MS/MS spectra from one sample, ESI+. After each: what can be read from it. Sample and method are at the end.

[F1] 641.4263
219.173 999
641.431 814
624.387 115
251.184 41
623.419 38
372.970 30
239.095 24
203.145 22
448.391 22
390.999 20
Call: Best ion formula, uncertain: C32H63N2NaO7P+. This ion alone may not settle the call. Retention time: 3.5 min.
Peaks:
  641.431 C32H63N2NaO7P+ precursor
  219.173 C13H24NaO+

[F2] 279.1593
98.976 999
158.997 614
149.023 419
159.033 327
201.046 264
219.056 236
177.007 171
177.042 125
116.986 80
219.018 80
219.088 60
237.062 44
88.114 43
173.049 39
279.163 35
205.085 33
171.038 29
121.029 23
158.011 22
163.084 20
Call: Likely calcium adduct ion: CaC10H27N2O4+. Retention time: 3.5 min.

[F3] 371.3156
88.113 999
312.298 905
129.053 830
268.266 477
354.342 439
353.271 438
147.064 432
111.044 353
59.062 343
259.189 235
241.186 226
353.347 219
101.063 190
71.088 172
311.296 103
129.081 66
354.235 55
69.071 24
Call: Neutral losses: C2H4O2 to 311.296. By mass alone: 88.113 C5H14N+. Formula: undetermined. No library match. Retention time: 3.5 min.

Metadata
Species: Rattus norvegicus
This injection: feeding state: Fed; material: plasma; method: reversed phase LC-QTOF; genotype: high capacity runner; time: 52 weeks of diet; treatment: caloric restriction 40%
Project: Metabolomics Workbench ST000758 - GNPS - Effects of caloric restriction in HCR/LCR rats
Tags: Metabolomics Workbench, ST000758, MS analysis
MassIVE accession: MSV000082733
